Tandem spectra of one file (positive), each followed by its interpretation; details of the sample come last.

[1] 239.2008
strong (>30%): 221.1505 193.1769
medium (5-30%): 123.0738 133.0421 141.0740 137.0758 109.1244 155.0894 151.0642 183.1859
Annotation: Ion formula C15H27O2+; adduct and structure open. A better scan would help confirm this. Some main peaks are unassigned, so the spectrum may be mixed. Retention time: 15.9 min.

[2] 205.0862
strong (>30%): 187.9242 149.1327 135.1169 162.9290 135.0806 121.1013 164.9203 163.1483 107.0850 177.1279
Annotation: Tentative composition C12H13O3+. The call may need more than this one scan. Retention time: 17.1 min.

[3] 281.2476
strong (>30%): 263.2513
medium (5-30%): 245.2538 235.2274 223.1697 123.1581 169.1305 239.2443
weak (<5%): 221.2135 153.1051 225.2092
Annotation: Tentative composition C18H33O2+. Some main peaks are unassigned, so the spectrum may be mixed. Retention time: 16.3 min.

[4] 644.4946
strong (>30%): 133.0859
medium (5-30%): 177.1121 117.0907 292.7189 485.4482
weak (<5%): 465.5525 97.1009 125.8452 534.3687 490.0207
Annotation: Tentatively CCCCCCCCCCCCOCCOCCOCCOCCOCCOCCOCCOCCOCCOCCO or a related isomer (C32H66O11, [M+NH4]+). Confidence 0.53. Retention time: 17.4 min.
Candidates for C32H66O11 [M+NH4]+, with the chance of each: CCCCCCCCCCCCOCCOCCOCCOCCOCCOCCOCCOCCOCCOCCO, p=0.53 | not listed, p=0.47
Peaks: 97.1009 C7H13+ | 117.0907 C6H13O2+ | 133.0859 C6H13O3+ | 177.1121 C8H17O4+

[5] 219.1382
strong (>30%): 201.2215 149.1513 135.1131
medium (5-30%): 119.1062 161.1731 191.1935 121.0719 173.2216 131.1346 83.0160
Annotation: Ion formula C14H19O2+; adduct and structure open. A better scan would help confirm this. Some main peaks are unassigned, so the spectrum may be mixed. Retention time: 16.9 min.

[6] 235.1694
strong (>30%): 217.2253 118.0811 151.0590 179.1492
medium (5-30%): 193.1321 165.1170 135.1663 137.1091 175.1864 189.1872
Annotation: Ion formula C15H23O2+; adduct and structure open. A better scan would help confirm this. Some main peaks are unassigned, so the spectrum may be mixed. Retention time: 17.4 min.

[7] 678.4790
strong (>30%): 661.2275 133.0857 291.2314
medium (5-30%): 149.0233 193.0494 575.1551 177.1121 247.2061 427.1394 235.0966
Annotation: Ion formula C35H68NO11+; adduct and structure open. Confidence 0.93. Retention time: 16.0 min.
Peaks: 133.0857 C6H13O3+ | 149.0233 C8H5O3+ | 177.1121 C8H17O4+ | 193.0494 C10H9O4+ | 235.0966 C13H15O4+ | 247.2061 C17H27O+ | 291.2314 C19H31O2+

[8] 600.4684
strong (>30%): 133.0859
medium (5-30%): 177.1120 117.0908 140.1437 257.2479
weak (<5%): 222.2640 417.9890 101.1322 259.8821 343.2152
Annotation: Likely Polidocanol, CCCCCCCCCCCCOCCOCCOCCOCCOCCOCCOCCOCCOCCO or a close isomer (C30H62O10, [M+NH4]+). Confidence 0.87. Retention time: 17.7 min.
Candidates for C30H62O10 [M+NH4]+, with the chance of each: Polidocanol, CCCCCCCCCCCCOCCOCCOCCOCCOCCOCCOCCOCCOCCO, p=0.87 | not listed, p=0.13
Peaks: 117.0908 C6H13O2+ | 133.0859 C6H13O3+ | 177.1120 C8H17O4+ | 257.2479 C16H33O2+

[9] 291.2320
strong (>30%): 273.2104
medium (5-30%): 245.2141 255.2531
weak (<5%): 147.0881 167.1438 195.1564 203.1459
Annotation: Ion formula C19H31O2+; adduct and structure open. A better scan would help confirm this. Some main peaks are unassigned, so the spectrum may be mixed. Retention time: 17.7 min.

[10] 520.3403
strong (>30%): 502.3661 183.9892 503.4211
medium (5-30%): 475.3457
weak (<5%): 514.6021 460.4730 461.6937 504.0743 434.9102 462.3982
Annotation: Ion formula C26H51NO7P+; adduct and structure open. A better scan would help confirm this. Some main peaks are unassigned, so the spectrum may be mixed. Retention time: 17.2 min.

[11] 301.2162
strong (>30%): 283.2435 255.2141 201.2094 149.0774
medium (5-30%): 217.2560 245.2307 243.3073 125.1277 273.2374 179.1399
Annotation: Ion formula C20H29O2+; adduct and structure open. A better scan would help confirm this. Some main peaks are unassigned, so the spectrum may be mixed. Retention time: 15.8 min.

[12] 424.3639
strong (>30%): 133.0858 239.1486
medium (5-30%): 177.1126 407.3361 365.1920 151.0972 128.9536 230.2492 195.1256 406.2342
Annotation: Likely Laureth-5, CCCCCCCCCCCCOCCOCCOCCOCCOCCO or a close isomer (C22H46O6, [M+NH4]+). Class: Organooxygen compounds. Confidence 0.89. Retention time: 17.6 min.
Candidates for C22H46O6 [M+NH4]+, with the chance of each: Laureth-5, CCCCCCCCCCCCOCCOCCOCCOCCOCCO, p=0.39 | not listed, p=0.61
Peaks: 151.0972 C6H15O4+ | 239.1486 C10H23O6+ | 407.3361 C22H47O6+ (loss of NH3)

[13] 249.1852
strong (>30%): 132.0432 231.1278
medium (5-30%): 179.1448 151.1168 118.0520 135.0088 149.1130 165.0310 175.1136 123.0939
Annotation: Ion formula C16H25O2+; adduct and structure open. A better scan would help confirm this. Some main peaks are unassigned, so the spectrum may be mixed. Retention time: 16.8 min.

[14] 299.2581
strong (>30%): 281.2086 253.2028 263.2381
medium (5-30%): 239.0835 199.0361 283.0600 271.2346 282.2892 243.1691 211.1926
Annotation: Tentative composition C18H35O3+. Some main peaks are unassigned, so the spectrum may be mixed. Retention time: 16.1 min.

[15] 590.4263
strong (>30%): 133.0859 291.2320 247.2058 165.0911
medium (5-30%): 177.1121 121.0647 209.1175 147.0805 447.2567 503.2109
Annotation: Tentatively CCCCCCCCCc1ccc(OCCOCCOCCOCCOCCOCCOCCOCCO)cc1 or a related isomer (C31H56O9, [M+NH4]+). Confidence 0.52. Retention time: 15.9 min.
Candidates for C31H56O9 [M+NH4]+, with the chance of each: CCCCCCCCCc1ccc(OCCOCCOCCOCCOCCOCCOCCOCCO)cc1, p=0.32 | CCCCCCC(C)(C)c1ccc(OCCOCCOCCOCCOCCOCCOCCOCCO)cc1, p=0.06 | CCC(C)CCC(CC)c1ccc(OCCOCCOCCOCCOCCOCCOCCOCCO)cc1, p=0.04 | CCCCC(CCCC)c1ccc(OCCOCCOCCOCCOCCOCCOCCOCCO)cc1, p=0.04 | CCCCCC(C)(CC)c1ccc(OCCOCCOCCOCCOCCOCCOCCOCCO)cc1, p=0.03 | not listed, p=0.51
Peaks: 121.0647 C8H9O+ | 147.0805 C10H11O+ | 165.0911 C10H13O2+ | 209.1175 C12H17O3+ | 247.2058 C17H27O+ | 291.2320 C19H31O2+

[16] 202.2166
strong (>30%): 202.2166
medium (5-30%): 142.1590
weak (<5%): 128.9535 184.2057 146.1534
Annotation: Ion C12H28NO+, likely [M+H]+ of C12H27NO; structure open. Confidence 0.87. Retention time: 16.4 min.
Peaks: 142.1590 C9H20N+ (loss of C3H8O) | 146.1534 C8H20NO+ (loss of C4H8) | 184.2057 C12H26N+ (loss of H2O) | 202.2166 C12H28NO+ (precursor)

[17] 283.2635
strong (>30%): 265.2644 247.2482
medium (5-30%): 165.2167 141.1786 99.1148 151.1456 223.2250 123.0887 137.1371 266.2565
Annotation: Ion formula C18H35O2+; adduct and structure open. A better scan would help confirm this. Some main peaks are unassigned, so the spectrum may be mixed. Retention time: 16.8 min.

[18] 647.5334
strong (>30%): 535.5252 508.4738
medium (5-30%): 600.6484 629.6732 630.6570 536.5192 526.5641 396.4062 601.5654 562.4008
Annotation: Likely inorganic or metal-containing ion. Confidence 0.65. Retention time: 16.6 min.

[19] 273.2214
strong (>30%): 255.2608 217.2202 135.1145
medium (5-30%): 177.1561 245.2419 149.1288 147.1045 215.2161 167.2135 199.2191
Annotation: Ion formula C19H29O+; adduct and structure open. A better scan would help confirm this. Some main peaks are unassigned, so the spectrum may be mixed. Retention time: 17.1 min.

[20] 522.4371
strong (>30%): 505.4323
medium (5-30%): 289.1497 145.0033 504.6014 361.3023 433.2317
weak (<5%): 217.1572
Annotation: Formula candidates: C28H60NO7+ (34% of fragment height). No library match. Retention time: 17.3 min.

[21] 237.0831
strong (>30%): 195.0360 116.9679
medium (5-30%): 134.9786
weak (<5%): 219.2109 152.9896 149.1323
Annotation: Reads as calcium adduct ion (CaC8H21O3S+). Confidence 0.93. Retention time: 17.9 min.

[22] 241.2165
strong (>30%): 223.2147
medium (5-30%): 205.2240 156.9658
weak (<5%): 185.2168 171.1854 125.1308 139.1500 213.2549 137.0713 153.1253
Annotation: Ion formula C15H29O2+; adduct and structure open. A better scan would help confirm this. Some main peaks are unassigned, so the spectrum may be mixed. Retention time: 17.0 min.

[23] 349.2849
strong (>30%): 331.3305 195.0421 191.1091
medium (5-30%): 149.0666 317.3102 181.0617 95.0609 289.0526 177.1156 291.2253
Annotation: Tentative composition C21H37N2O2+. A better scan would help confirm this. Some main peaks are unassigned, so the spectrum may be mixed. Retention time: 17.8 min.

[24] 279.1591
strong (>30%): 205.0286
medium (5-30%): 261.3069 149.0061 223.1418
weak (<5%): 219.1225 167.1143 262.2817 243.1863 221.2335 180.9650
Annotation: Ion formula C16H23O4+; adduct and structure open. A better scan would help confirm this. Some main peaks are unassigned, so the spectrum may be mixed. Retention time: 17.3 min.

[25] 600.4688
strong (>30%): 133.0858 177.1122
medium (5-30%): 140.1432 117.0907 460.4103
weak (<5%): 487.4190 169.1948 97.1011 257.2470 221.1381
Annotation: Likely Polidocanol, CCCCCCCCCCCCOCCOCCOCCOCCOCCOCCOCCOCCOCCO or a close isomer (C30H62O10, [M+NH4]+). Confidence 0.88. Retention time: 16.7 min.
Candidates for C30H62O10 [M+NH4]+, with the chance of each: Polidocanol, CCCCCCCCCCCCOCCOCCOCCOCCOCCOCCOCCOCCOCCO, p=0.88 | not listed, p=0.12
Peaks: 117.0907 C6H13O2+ | 133.0858 C6H13O3+ | 169.1948 C12H25+ | 177.1122 C8H17O4+

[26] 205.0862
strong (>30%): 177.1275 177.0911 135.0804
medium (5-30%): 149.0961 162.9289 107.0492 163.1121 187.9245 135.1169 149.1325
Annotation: Tentative composition C12H13O3+. Retention time: 15.8 min.

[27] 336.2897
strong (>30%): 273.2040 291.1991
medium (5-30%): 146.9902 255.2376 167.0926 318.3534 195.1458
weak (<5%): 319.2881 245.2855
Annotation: Tentative composition C21H38NO2+. Some main peaks are unassigned, so the spectrum may be mixed. Retention time: 17.9 min.

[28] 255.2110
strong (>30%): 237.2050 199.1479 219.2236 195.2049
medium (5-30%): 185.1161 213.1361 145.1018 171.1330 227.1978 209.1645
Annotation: Neutral losses: C4H8 to 199.1479. Low-mass fragments fit 145.1018 C11H13+. No formula scored well. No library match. Retention time: 17.8 min.

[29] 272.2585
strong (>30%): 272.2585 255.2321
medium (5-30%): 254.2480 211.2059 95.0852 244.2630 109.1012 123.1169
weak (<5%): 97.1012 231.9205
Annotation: Ion C16H34NO2+, likely [M+H]+ of C16H33NO2; structure open. Confidence 0.94. Retention time: 17.3 min.
Candidates for C16H33NO2 [M+H]+, with the chance of each: Myristoyl Ethanolamide, CCCCCCCCCCCCCC(=O)NCCO, p=0.30 | N-(3-hydroxypropyl)tridecanamide, CCCCCCCCCCCCC(=O)NCCCO, p=0.08 | not listed, p=0.62
Peaks: 95.0852 C7H11+ | 97.1012 C7H13+ | 109.1012 C8H13+ | 123.1169 C9H15+ | 211.2059 C14H27O+ (loss of C2H7NO) | 244.2630 C15H34NO+ (loss of CO) | 254.2480 C16H32NO+ (loss of H2O) | 255.2321 C16H31O2+ (loss of NH3) | 272.2585 C16H34NO2+ (precursor)

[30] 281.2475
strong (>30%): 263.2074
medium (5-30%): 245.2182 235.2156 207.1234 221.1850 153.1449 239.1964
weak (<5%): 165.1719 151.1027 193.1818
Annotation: Ion formula C18H33O2+; adduct and structure open. A better scan would help confirm this. Some main peaks are unassigned, so the spectrum may be mixed. Retention time: 17.5 min.

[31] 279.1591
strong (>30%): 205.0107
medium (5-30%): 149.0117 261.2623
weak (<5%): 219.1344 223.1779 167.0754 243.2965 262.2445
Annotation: Ion formula C16H23O4+; adduct and structure open. A better scan would help confirm this. Some main peaks are unassigned, so the spectrum may be mixed. Retention time: 16.2 min.

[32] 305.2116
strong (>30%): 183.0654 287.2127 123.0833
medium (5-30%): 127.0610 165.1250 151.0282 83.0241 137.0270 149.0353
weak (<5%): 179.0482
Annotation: Ion formula C19H29O3+; adduct and structure open. A better scan would help confirm this. Some main peaks are unassigned, so the spectrum may be mixed. Retention time: 15.8 min.

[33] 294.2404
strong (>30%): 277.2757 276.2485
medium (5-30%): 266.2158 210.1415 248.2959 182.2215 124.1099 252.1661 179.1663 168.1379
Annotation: Tentative composition C16H33NNaO2+. This ion alone may not settle the call. Some main peaks are unassigned, so the spectrum may be mixed. Retention time: 17.7 min.

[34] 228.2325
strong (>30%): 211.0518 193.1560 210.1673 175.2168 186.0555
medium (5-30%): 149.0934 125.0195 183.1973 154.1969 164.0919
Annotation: Tentative composition C14H30NO+. A better scan would help confirm this. Some main peaks are unassigned, so the spectrum may be mixed. Retention time: 17.1 min.

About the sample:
Species: Homo sapiens
Acquired on: LTQ Orbitrap Velos
Preparation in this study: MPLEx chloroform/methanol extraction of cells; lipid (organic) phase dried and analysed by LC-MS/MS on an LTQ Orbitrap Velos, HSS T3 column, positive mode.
Time: 36 h
Material: primary lung fibroblasts
Method: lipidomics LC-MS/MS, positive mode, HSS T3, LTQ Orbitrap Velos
Treatment: icMERS-CoV infection
Data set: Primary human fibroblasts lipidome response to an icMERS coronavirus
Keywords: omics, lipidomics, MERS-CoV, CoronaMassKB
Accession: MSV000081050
